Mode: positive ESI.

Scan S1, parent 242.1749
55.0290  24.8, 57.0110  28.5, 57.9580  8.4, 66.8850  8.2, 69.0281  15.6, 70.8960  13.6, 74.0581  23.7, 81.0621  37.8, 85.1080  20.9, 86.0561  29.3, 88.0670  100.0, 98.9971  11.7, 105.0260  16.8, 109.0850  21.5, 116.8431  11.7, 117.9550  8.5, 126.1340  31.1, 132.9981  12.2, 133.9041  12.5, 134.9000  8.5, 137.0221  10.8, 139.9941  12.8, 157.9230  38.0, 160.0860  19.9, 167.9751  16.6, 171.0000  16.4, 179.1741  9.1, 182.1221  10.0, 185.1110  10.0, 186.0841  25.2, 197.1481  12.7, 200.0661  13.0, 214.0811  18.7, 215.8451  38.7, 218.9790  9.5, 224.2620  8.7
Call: Unknown. Eluted at 11.6 min.

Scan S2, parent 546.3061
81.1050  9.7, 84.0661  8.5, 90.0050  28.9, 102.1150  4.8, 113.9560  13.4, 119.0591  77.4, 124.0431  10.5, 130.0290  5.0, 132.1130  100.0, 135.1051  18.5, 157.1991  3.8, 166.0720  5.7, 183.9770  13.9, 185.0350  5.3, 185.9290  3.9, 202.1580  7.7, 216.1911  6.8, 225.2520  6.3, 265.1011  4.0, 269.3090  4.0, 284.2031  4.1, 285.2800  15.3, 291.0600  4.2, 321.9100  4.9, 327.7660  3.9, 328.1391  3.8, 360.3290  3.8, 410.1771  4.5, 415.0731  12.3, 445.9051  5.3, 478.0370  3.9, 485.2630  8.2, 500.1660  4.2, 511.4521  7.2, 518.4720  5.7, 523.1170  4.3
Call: No confident match or formula. Eluted at 11.6 min.

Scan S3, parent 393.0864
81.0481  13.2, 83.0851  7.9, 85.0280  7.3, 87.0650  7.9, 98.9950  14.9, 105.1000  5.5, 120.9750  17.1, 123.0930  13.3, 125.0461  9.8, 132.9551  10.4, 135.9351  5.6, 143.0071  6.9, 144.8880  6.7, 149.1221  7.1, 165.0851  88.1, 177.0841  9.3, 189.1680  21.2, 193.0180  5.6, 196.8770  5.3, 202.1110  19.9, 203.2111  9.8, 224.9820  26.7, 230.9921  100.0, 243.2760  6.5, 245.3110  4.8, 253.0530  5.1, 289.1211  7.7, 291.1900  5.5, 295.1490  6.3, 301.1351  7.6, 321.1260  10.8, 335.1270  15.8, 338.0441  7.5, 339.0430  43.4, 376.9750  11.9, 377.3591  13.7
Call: No confident match or formula. Eluted at 11.6 min.

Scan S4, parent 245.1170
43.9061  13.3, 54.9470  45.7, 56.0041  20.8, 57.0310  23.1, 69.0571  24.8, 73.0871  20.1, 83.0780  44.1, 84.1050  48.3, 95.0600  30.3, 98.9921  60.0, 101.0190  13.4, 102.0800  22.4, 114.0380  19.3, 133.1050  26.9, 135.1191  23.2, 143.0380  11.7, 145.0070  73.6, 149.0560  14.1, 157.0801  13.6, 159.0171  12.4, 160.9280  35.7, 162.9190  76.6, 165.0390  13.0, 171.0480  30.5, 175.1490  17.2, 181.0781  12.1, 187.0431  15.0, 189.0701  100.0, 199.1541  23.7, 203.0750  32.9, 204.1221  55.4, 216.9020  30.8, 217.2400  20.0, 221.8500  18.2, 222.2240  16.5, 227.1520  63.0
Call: Not annotated. Eluted at 11.6 min.

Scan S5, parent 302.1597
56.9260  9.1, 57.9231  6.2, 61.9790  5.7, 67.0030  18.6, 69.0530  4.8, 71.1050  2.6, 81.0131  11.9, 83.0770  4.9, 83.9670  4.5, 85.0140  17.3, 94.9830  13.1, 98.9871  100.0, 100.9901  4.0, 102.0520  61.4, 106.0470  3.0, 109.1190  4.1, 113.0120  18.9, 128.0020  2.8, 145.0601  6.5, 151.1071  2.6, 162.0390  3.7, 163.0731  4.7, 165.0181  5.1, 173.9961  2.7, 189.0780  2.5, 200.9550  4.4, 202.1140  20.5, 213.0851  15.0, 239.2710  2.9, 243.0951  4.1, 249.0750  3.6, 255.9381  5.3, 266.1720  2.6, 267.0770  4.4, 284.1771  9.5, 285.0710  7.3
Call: Composition C14H24NO6+; not identified further. A better scan would help confirm this. Eluted at 11.5 min.

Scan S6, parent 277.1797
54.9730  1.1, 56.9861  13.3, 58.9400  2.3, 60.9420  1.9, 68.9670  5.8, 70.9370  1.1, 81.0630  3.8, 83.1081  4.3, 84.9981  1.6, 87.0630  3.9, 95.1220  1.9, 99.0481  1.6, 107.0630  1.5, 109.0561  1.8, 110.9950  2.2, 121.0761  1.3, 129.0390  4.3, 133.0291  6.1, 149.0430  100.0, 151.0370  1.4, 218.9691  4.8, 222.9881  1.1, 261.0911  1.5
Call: Tentative composition C17H25O3+. Another ion of the same compound would help confirm this. Much of the strong signal is not assigned to this ion. Eluted at 11.6 min.

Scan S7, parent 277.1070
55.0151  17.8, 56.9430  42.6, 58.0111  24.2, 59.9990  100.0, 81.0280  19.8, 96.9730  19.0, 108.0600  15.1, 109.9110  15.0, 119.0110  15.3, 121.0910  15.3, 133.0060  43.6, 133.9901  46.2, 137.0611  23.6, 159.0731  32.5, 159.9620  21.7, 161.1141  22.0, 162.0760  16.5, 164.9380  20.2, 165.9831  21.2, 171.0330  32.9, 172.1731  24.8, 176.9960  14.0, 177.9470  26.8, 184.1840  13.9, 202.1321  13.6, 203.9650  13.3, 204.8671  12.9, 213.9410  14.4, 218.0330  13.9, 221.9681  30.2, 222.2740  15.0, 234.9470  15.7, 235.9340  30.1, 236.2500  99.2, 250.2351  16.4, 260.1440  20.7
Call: Tentative composition C15H17O5+. Much of the strong signal is not assigned to this ion. Eluted at 11.5 min.

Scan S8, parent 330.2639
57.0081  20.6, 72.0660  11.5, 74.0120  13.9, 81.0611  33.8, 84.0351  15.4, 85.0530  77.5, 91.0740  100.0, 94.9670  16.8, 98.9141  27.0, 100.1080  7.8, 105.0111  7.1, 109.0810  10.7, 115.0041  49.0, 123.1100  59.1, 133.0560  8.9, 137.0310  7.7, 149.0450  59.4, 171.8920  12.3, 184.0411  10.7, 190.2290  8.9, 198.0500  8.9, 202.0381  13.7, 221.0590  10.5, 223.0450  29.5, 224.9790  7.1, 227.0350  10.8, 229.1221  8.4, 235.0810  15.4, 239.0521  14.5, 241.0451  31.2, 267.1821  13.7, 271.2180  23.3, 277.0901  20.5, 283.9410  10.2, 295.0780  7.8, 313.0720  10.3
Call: Tentative composition C18H36NO4+. Much of the strong signal is not assigned to this ion. Eluted at 11.6 min.

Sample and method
Species: Homo sapiens
Mass spectrometer: Orbitrap Eclipse
Run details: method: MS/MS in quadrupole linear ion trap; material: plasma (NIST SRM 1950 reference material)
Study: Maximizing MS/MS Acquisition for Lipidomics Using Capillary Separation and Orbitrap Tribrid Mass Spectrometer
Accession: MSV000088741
